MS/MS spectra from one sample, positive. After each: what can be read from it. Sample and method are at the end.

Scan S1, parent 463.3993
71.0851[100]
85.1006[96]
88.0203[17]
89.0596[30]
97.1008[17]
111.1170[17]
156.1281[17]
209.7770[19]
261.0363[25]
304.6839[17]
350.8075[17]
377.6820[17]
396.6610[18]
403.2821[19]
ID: Best ion formula, uncertain: C26H55O6+. This ion alone may not settle the call. (p = 0.87). tR 650 s.
Peak formulas, by exact mass: 71.0851 = C5H11+; 85.1006 = C6H13+; 97.1008 = C7H13+; 111.1170 = C8H15+

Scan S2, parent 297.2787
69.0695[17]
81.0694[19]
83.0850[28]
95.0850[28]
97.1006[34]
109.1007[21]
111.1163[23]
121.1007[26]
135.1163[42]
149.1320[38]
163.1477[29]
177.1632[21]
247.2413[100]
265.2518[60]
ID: Likely formula C19H36O2 ([M+H]+, ion C19H37O2+). Class: Fatty Acyls. (p = 0.84). tR 636 s.
Peak formulas, by exact mass: 69.0695 = C5H9+; 81.0694 = C6H9+; 83.0850 = C6H11+; 95.0850 = C7H11+; 97.1006 = C7H13+; 109.1007 = C8H13+ (loss of C11H24O2); 111.1163 = C8H15+ (loss of C11H22O2); 121.1007 = C9H13+ (loss of C10H24O2); 135.1163 = C10H15+ (loss of C9H22O2); 149.1320 = C11H17+ (loss of C8H20O2); 163.1477 = C12H19+ (loss of C7H18O2); 247.2413 = C18H31+ (loss of CH6O2); 265.2518 = C18H33O+ (loss of CH4O)

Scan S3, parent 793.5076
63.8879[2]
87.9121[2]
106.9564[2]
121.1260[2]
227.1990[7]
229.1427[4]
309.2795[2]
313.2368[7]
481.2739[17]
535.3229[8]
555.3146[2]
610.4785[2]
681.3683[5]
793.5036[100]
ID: Likely formula C42H74O12 ([M+Na]+, ion C42H74NaO12+). This scan alone may not settle the call. (p = 0.73). tR 686 s.
Peak formulas, by exact mass: 227.1990 = C14H27O2+; 229.1427 = C12H21O4+; 313.2368 = C18H33O4+; 481.2739 = C24H42NaO8+; 555.3146 = C29H47O10+; 610.4785 = C36H66O7+•; 793.5036 = C42H74NaO12+ precursor

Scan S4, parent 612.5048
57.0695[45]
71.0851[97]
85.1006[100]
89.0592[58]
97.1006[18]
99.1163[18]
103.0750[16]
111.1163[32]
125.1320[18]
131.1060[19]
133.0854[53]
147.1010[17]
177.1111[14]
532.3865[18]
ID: [M+NH4]+ of C32H66O9; a weak lead is CCCCCCCCCCCCCCCCOCCOCCOCCOCCOCCOCCOCCOCCO or something close to it. Class: Organooxygen compounds. (p = 0.52). tR 640 s.
Possible structures for C32H66O9 [M+NH4]+ (probability): CCCCCCCCCCCCCOCC(C)OCC(C)OCC(C)OCCOCCOCCOCCOCCO: 16%; CCCCCCCCCCCCCOCCOCCOCCOCCOCCOCCOCCOCCOC(C)C: 10%; CCCCCCCCCCCCCCCCOCCOCCOCCOCCOCCOCCOCCOCCO: 6%; not listed: 68%
Peak formulas, by exact mass: 57.0695 = C4H9+; 71.0851 = C5H11+; 85.1006 = C6H13+; 97.1006 = C7H13+; 99.1163 = C7H15+; 103.0750 = C5H11O2+; 111.1163 = C8H15+; 125.1320 = C9H17+; 131.1060 = C7H15O2+; 147.1010 = C7H15O3+

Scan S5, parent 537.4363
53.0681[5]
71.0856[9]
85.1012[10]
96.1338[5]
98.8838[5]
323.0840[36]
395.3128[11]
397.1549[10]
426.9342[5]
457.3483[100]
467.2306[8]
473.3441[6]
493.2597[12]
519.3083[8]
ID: Composition C29H61O8+; not identified further. This ion alone may not settle the call. tR 631 s.

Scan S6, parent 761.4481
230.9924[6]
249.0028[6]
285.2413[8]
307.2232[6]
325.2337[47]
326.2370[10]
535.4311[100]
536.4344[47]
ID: A weak lead: SQDG 28:0, C37H70O12S, [M+Na]+. (p = 0.69). tR 729 s.
Peak formulas, by exact mass: 230.9924 = C6H8NaO6S+; 285.2413 = C17H33O3+; 307.2232 = C17H32NaO3+; 325.2337 = C17H34NaO4+; 535.4311 = C31H60NaO5+

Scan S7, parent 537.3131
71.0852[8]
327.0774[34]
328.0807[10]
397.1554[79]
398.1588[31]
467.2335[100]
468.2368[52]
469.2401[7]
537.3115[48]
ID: [M+H]+ of C33H45O4P; a weak lead is tris[4-(2-methylbutan-2-yl)phenyl] phosphate, CCC(C)(C)c1ccc(OP(=O)(Oc2ccc(C(C)(C)CC)cc2)Oc2ccc(C(C)(C)CC)cc2)cc1 or something close to it. (p = 0.50). tR 701 s.
Possible structures for C33H45O4P [M+H]+ (probability): tris[4-(2-methylbutan-2-yl)phenyl] phosphate, CCC(C)(C)c1ccc(OP(=O)(Oc2ccc(C(C)(C)CC)cc2)Oc2ccc(C(C)(C)CC)cc2)cc1: 42%; tris[2-(2-methylbutan-2-yl)phenyl] phosphate, CCC(C)(C)c1ccccc1OP(=O)(Oc1ccccc1C(C)(C)CC)Oc1ccccc1C(C)(C)CC: 10%; not listed: 48%
Peak formulas, by exact mass: 71.0852 = C5H11+; 327.0774 = C18H16O4P+; 397.1554 = C23H26O4P+ (loss of C10H20); 467.2335 = C28H36O4P+ (loss of C5H10); 537.3115 = C33H46O4P+ precursor

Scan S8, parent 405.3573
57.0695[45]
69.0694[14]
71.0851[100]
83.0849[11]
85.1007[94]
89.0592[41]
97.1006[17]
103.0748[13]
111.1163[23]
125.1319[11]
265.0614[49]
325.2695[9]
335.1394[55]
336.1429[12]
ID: Best ion formula, uncertain: C23H49O5+. (p = 0.56). tR 636 s.
Possible structures for C23H48O5 [M+H]+ (probability): CCCCCCCCCCCCCOCC(C)OCC(C)OCCOCCO: 43%; not listed: 57%
Peak formulas, by exact mass: 57.0695 = C4H9+; 69.0694 = C5H9+; 71.0851 = C5H11+; 83.0849 = C6H11+; 85.1007 = C6H13+; 97.1006 = C7H13+; 103.0748 = C5H11O2+; 111.1163 = C8H15+; 125.1319 = C9H17+

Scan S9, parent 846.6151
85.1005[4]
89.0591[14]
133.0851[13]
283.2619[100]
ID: Likely CCCCCCCCCCCCCCCC(=O)OCCOCCOCCOCCOCCOCCOCCOCCOCCOCCOCCOCCOCCO or a close isomer (C42H84O15, [M+NH4]+). Class: Fatty Acyls. (p = 0.73). tR 645 s.
Possible structures for C42H84O15 [M+NH4]+ (probability): CCCCCCCCCCCCCCCC(=O)OCCOCCOCCOCCOCCOCCOCCOCCOCCOCCOCCOCCOCCO: 73%; not listed: 27%
Peak formulas, by exact mass: 85.1005 = C6H13+; 89.0591 = C4H9O2+; 283.2619 = C18H35O2+

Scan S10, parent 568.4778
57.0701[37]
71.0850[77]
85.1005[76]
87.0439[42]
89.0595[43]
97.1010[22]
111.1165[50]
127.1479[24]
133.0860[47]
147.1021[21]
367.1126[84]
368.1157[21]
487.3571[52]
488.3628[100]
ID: Likely formula C30H62O8 ([M+NH4]+, ion C30H66NO8+). (p = 0.74). tR 641 s.
Possible structures for C30H62O8 [M+NH4]+ (probability): CCCCCCCCCCCCCCCCOCCOCCOCCOCCOCCOCCOCCO: 40%; not listed: 60%
Peak formulas, by exact mass: 57.0701 = C4H9+; 71.0850 = C5H11+; 85.1005 = C6H13+; 87.0439 = C4H7O2+; 97.1010 = C7H13+; 111.1165 = C8H15+; 127.1479 = C9H19+

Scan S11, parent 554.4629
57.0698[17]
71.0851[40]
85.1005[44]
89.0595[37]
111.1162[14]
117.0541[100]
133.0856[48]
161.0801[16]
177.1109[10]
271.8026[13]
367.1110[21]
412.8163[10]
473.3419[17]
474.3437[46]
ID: [M+NH4]+ of C29H60O8; a weak lead is CCCCCCCCCCCCCCCOCCOCCOCCOCCOCCOCCOCCO or something close to it. Class: Organooxygen compounds. (p = 0.51). tR 632 s.
Possible structures for C29H60O8 [M+NH4]+ (probability): CCCCCCCCCCCCOCC(C)OCC(C)OCC(C)OCCOCCOCCOCCO: 8%; CCCCCCCCCCCCCCCOCCOCCOCCOCCOCCOCCOCCO: 7%; CCCCCCCCCCCCCOCC(C)OCC(C)OCCOCCOCCOCCOCCO: 6%; CCCCCCCCCCCCCCOCC(C)OCCOCCOCCOCCOCCOCCO: 4%; not listed: 75%
Peak formulas, by exact mass: 57.0698 = C4H9+; 71.0851 = C5H11+; 85.1005 = C6H13+; 111.1162 = C8H15+; 117.0541 = C5H9O3+; 161.0801 = C7H13O4+

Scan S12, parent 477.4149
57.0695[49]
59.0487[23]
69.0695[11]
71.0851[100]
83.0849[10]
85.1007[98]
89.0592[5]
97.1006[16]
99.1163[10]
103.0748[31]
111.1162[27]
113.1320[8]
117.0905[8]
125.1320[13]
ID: Best ion formula, uncertain: C27H57O6+. (p = 0.53). tR 664 s.
Possible structures for C27H56O6 [M+H]+ (probability): CCCCCCCCCCCCCCOCC(C)OCC(C)OCC(C)OCCOCCO: 6%; CCCCCCCCCCCCOCC(C)OCC(C)OCC(C)OCC(C)OCC(C)O (in silico): 5%; CCCCCCCCCCCCCOCC(C)OCC(C)OCC(C)OCC(C)OCCO (in silico): 4%; not listed: 85%
Peak formulas, by exact mass: 57.0695 = C4H9+; 59.0487 = C3H7O+; 69.0695 = C5H9+; 71.0851 = C5H11+; 83.0849 = C6H11+; 85.1007 = C6H13+; 97.1006 = C7H13+; 99.1163 = C7H15+; 103.0748 = C5H11O2+; 111.1162 = C8H15+; 113.1320 = C8H17+; 117.0905 = C6H13O2+; 125.1320 = C9H17+

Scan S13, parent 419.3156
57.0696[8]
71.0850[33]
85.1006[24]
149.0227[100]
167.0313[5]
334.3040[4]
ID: Tentative formulas, best first: C26H43O4+ 0.75. Top candidate: [M+H]+ of C26H42O4. Assuming C26H43O4+: peaks explained: 149.0227 C8H5O3+, 85.1006 C6H13+, 71.0850 C5H11+, 57.0696 C4H9+. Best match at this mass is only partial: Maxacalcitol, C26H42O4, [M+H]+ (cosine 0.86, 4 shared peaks). tR 694 s.

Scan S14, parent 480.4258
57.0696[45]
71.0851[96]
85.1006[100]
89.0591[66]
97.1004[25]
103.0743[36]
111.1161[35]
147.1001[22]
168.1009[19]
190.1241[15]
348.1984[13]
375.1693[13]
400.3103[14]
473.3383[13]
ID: Best ion formula, uncertain: C26H58NO6+. (p = 0.51). tR 650 s.
Possible structures for C26H54O6 [M+NH4]+ (probability): 2-[2-[2-[2-(2-hexadecoxyethoxy)ethoxy]ethoxy]ethoxy]ethanol, CCCCCCCCCCCCCCCCOCCOCCOCCOCCOCCO: 16%; not listed: 84%
Peak formulas, by exact mass: 57.0696 = C4H9+; 71.0851 = C5H11+; 85.1006 = C6H13+; 97.1004 = C7H13+; 103.0743 = C5H11O2+; 111.1161 = C8H15+; 147.1001 = C7H15O3+; 168.1009 = C9H14NO2+

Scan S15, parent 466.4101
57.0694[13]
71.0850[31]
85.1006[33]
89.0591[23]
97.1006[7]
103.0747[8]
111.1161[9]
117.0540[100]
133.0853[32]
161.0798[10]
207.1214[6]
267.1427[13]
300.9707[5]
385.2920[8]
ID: Best ion formula, uncertain: C25H56NO6+. (p = 0.62). tR 638 s.
Peak formulas, by exact mass: 57.0694 = C4H9+; 71.0850 = C5H11+; 85.1006 = C6H13+; 97.1006 = C7H13+; 103.0747 = C5H11O2+; 111.1161 = C8H15+; 117.0540 = C5H9O3+; 161.0798 = C7H13O4+; 207.1214 = C9H19O5+

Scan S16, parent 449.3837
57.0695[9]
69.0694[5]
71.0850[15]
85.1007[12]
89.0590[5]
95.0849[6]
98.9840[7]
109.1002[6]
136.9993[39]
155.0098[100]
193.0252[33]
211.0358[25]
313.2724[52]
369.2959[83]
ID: Best ion formula, uncertain: C25H53O6+. This scan alone may not settle the call. Much of the strong signal is not assigned to this ion. tR 633 s.

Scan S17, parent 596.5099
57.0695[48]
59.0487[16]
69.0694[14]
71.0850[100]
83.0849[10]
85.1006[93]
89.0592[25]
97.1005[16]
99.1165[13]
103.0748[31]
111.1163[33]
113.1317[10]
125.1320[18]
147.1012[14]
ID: [M+NH4]+ of C32H66O8; a weak lead is CCCCCCCCCCCCCOCC(C)OCC(C)OCC(C)OCC(C)OCC(C)OCCOCCO or something close to it. Class: Organooxygen compounds. (p = 0.52). tR 669 s.
Possible structures for C32H66O8 [M+NH4]+ (probability): CCCCCCCCCCCCCOCC(C)OCC(C)OCC(C)OCC(C)OCC(C)OCCOCCO: 25%; CCCCCCCCCCCCCCOCC(C)OCC(C)OCC(C)OCC(C)OCCOCCOCCO: 3%; not listed: 72%
Peak formulas, by exact mass: 57.0695 = C4H9+; 59.0487 = C3H7O+; 69.0694 = C5H9+; 71.0850 = C5H11+; 83.0849 = C6H11+; 85.1006 = C6H13+; 97.1005 = C7H13+; 99.1165 = C7H15+; 103.0748 = C5H11O2+; 111.1163 = C8H15+; 113.1317 = C8H17+; 125.1320 = C9H17+; 147.1012 = C7H15O3+

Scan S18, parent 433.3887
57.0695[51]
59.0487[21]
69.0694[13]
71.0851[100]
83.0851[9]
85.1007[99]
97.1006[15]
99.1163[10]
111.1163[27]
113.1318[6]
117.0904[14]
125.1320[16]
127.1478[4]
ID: Likely formula C25H52O5 ([M+H]+, ion C25H53O5+). Class: Organooxygen compounds. (p = 0.86). tR 666 s.
Possible structures for C25H52O5 [M+H]+ (probability): CCCCCCCCCCCCCOCC(C)OCC(C)OCC(C)OCC(C)O (in silico): 16%; not listed: 84%
Peak formulas, by exact mass: 57.0695 = C4H9+; 59.0487 = C3H7O+; 69.0694 = C5H9+; 71.0851 = C5H11+; 83.0851 = C6H11+; 85.1007 = C6H13+; 97.1006 = C7H13+; 99.1163 = C7H15+; 111.1163 = C8H15+; 113.1318 = C8H17+; 117.0904 = C6H13O2+; 125.1320 = C9H17+; 127.1478 = C9H19+

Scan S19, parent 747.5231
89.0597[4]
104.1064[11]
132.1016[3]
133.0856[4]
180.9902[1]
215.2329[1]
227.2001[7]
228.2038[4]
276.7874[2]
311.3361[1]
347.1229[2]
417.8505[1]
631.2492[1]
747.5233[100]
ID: Composition C38H76NaO12+; not identified further. This ion alone may not settle the call. tR 671 s.

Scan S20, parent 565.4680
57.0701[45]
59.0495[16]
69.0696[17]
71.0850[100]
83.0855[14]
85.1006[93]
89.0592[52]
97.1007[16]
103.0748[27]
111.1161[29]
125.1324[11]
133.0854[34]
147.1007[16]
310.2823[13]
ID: Likely formula C31H64O8 ([M+H]+, ion C31H65O8+). Class: Organooxygen compounds. (p = 0.94). tR 657 s.
Possible structures for C31H64O8 [M+H]+ (probability): CCCCCCCCCCCCCOCC(C)OCC(C)OCC(C)OCC(C)OCCOCCOCCO: 22%; CCCCCCCCCCCCOCC(C)OCC(C)OCC(C)OCC(C)OCC(C)OCCOCCO: 9%; CCCCCCCCCCCCCCOCC(C)OCC(C)OCC(C)OCCOCCOCCOCCO: 4%; CCCCCCCCCCCCCCCOCC(C)OCC(C)OCCOCCOCCOCCOCCO: 3%; not listed: 62%
Peak formulas, by exact mass: 57.0701 = C4H9+; 59.0495 = C3H7O+; 69.0696 = C5H9+; 71.0850 = C5H11+; 83.0855 = C6H11+; 85.1006 = C6H13+; 97.1007 = C7H13+; 103.0748 = C5H11O2+; 111.1161 = C8H15+; 125.1324 = C9H17+; 147.1007 = C7H15O3+

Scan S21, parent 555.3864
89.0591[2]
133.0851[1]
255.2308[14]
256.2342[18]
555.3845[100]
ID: Composition C29H56NaO8+; not identified further. This ion alone may not settle the call. tR 620 s.

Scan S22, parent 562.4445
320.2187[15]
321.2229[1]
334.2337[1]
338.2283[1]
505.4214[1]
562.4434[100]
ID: Likely formula C32H61NO5 ([M+Na]+, ion C32H61NNaO5+). Class: Carboxylic acids and derivatives. (p = 0.99). tR 750 s.
Possible structures for C32H61NO5 [M+Na]+ (probability): CC(C)CCCCCCCCCCCC(=O)OC(CCCCCCCCCC(C)C)CC(=O)NCC(=O)O: 30%; 2-(8-pentadecanoyloxypentadecanoylamino)acetic acid, CCCCCCCCCCCCCCC(=O)OC(CCCCCCC)CCCCCCC(=O)NCC(=O)O: 8%; CCCCCCCCCCCCC(CC(=O)NCC(=O)O)OC(=O)CCCCCCCCCCCC(C)C (in silico): 4%; CC(C)CCCCCCCCCCC(=O)OC(CCCCCCCCCCC(C)C)CC(=O)NCC(=O)O: 3%; not listed: 55%
Peak formulas, by exact mass: 320.2187 = C17H31NNaO3+; 334.2337 = C18H33NNaO3+; 338.2283 = C17H33NNaO4+; 562.4434 = C32H61NNaO5+ precursor

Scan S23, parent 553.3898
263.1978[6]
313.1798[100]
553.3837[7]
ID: Best ion formula, uncertain: C30H58NaO5S+. This scan alone may not settle the call. (p = 0.69). tR 738 s.
Possible structures for C30H58O5S [M+Na]+ (probability): Didodecyl 3,3'-sulphinylbispropionate, CCCCCCCCCCCCOC(=O)CC[S+]([O-])CCC(=O)OCCCCCCCCCCCC: 24%; not listed: 76%
Peak formulas, by exact mass: 263.1978 = C15H28NaO2+; 313.1798 = C15H30NaO3S+; 553.3837 = C30H58NaO5S+ precursor

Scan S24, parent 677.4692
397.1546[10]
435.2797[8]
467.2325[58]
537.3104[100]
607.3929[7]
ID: Best ion formula, uncertain: C43H66O4P+. (p = 0.67). tR 776 s.
Possible structures for C43H65O4P [M+H]+ (probability): CCC(C)(C)c1ccc(OP(=O)(Oc2ccc(C(C)(C)CC)cc2C(C)(C)CC)Oc2ccc(C(C)(C)CC)cc2C(C)(C)CC)cc1 (in silico): 17%; not listed: 83%
Peak formulas, by exact mass: 397.1546 = C23H26O4P+; 467.2325 = C28H36O4P+; 537.3104 = C33H46O4P+ (loss of C10H20)

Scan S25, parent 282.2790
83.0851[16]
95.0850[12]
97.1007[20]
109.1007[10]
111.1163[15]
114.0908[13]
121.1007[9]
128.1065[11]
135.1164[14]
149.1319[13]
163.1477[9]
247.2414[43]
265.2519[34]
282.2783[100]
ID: A weak lead: FA 18:1 amide, C18H35NO, [M+H]+. (p = 0.51). tR 634 s.
Peak formulas, by exact mass: 83.0851 = C6H11+ (loss of C12H25NO); 95.0850 = C7H11+ (loss of C11H25NO); 97.1007 = C7H13+ (loss of C11H23NO); 109.1007 = C8H13+ (loss of C10H23NO); 111.1163 = C8H15+ (loss of C10H21NO); 114.0908 = C6H12NO+ (loss of C12H24); 121.1007 = C9H13+ (loss of C9H23NO); 128.1065 = C7H14NO+ (loss of C11H22); 135.1164 = C10H15+ (loss of C8H21NO); 149.1319 = C11H17+ (loss of C7H19NO); 247.2414 = C18H31+ (loss of H2O + NH3); 265.2519 = C18H33O+ (loss of NH3); 282.2783 = C18H36NO+ precursor

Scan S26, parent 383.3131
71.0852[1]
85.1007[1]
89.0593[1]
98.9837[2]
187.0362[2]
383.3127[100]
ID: Composition C21H44NaO4+; not identified further. This ion alone may not settle the call. tR 638 s.

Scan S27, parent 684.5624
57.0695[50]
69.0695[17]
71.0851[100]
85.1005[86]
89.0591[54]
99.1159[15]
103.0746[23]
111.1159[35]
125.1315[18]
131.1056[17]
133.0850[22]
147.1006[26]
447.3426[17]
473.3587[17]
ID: Likely formula C36H74O10 ([M+NH4]+, ion C36H78NO10+). Class: Organooxygen compounds. (p = 0.95). tR 662 s.
Possible structures for C36H74O10 [M+NH4]+ (probability): CCCCCCCCCCCCCCOCC(C)OCC(C)OCC(C)OCC(C)OCCOCCOCCOCCOCCO: 9%; CCCCCCCCCCCCOCC(C)OCC(C)OCC(C)OCC(C)OCC(C)OCC(C)OCCOCCOCCO: 9%; CCCCCCCCCCCCCCCCCCOCCOCCOCCOCCOCCOCCOCCOCCOCCO: 5%; not listed: 77%
Peak formulas, by exact mass: 57.0695 = C4H9+; 69.0695 = C5H9+; 71.0851 = C5H11+; 85.1005 = C6H13+; 99.1159 = C7H15+; 103.0746 = C5H11O2+; 111.1159 = C8H15+; 125.1315 = C9H17+; 131.1056 = C7H15O2+; 147.1006 = C7H15O3+

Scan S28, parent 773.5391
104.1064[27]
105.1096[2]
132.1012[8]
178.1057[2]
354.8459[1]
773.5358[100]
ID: Composition C40H78NaO12+; not identified further. This ion alone may not settle the call. tR 686 s.

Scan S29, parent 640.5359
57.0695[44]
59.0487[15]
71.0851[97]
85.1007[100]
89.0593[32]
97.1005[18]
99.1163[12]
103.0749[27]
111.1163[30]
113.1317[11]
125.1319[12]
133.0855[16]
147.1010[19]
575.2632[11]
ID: Likely formula C34H70O9 ([M+NH4]+, ion C34H74NO9+). Class: Organooxygen compounds. (p = 0.96). tR 664 s.
Possible structures for C34H70O9 [M+NH4]+ (probability): CCCCCCCCCCCCCOCC(C)OCC(C)OCC(C)OCC(C)OCC(C)OCCOCCOCCO: 22%; CCCCCCCCCCCCOCC(C)OCC(C)OCC(C)OCC(C)OCC(C)OCC(C)OCCOCCO: 6%; CCCCCCCCCCCCCCOCC(C)OCC(C)OCC(C)OCC(C)OCCOCCOCCOCCO: 4%; not listed: 68%
Peak formulas, by exact mass: 57.0695 = C4H9+; 59.0487 = C3H7O+; 71.0851 = C5H11+; 85.1007 = C6H13+; 97.1005 = C7H13+; 99.1163 = C7H15+; 103.0749 = C5H11O2+; 111.1163 = C8H15+; 113.1317 = C8H17+; 125.1319 = C9H17+; 147.1010 = C7H15O3+

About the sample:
Source given for the study: environmental samples
Mass spectrometer: LTQ Orbitrap Elite
Preparation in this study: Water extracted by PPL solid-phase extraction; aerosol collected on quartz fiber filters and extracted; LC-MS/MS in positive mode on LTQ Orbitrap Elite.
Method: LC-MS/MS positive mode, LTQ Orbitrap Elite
Material: seawater or river water
Site: Imperial Beach
Latitude and longitude as deposited: 32.58 N, 117.14 W
Extract: PPL solid-phase extraction
Setting: pier ocean water
Dataset: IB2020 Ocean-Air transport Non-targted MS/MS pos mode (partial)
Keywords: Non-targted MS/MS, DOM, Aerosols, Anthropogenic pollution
